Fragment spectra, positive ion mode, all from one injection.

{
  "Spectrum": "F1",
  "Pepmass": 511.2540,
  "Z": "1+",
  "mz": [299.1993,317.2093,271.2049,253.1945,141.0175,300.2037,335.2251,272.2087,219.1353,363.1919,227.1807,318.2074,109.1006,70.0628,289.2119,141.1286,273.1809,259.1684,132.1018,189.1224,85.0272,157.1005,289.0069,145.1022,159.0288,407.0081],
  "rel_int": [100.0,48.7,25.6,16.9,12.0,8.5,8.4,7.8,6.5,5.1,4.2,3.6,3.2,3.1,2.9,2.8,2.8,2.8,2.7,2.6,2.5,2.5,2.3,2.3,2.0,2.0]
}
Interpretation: Ion C26H39O10+, likely [M+H]+ of C26H38O10; structure open.
Annotated peaks: 141.0175 C6H5O4+; 253.1945 C19H25+; 271.2049 C19H27O+; 299.1993 C20H27O2+; 317.2093 C20H29O3+

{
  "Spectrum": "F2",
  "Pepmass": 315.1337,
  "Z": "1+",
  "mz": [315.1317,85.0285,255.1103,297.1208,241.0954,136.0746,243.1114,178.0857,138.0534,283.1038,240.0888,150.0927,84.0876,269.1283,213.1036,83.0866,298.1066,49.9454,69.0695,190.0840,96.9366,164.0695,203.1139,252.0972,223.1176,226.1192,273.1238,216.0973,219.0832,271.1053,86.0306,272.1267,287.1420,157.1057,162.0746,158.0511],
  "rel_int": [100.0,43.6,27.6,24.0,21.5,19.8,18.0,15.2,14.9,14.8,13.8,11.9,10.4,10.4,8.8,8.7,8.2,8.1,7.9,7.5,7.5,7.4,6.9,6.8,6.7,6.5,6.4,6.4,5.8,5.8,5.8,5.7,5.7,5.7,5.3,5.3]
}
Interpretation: Ion C17H19N2O4+, likely [M+H]+ of C17H18N2O4; structure open.

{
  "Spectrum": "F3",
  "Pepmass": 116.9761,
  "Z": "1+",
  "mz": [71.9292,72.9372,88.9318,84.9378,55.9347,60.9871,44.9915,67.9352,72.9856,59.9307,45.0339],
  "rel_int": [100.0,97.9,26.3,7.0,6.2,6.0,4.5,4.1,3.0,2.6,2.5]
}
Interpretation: Likely inorganic or metal-containing ion.

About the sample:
Species: Homo sapiens
Acquired on: 6545 Q-TOF LC/MS
Data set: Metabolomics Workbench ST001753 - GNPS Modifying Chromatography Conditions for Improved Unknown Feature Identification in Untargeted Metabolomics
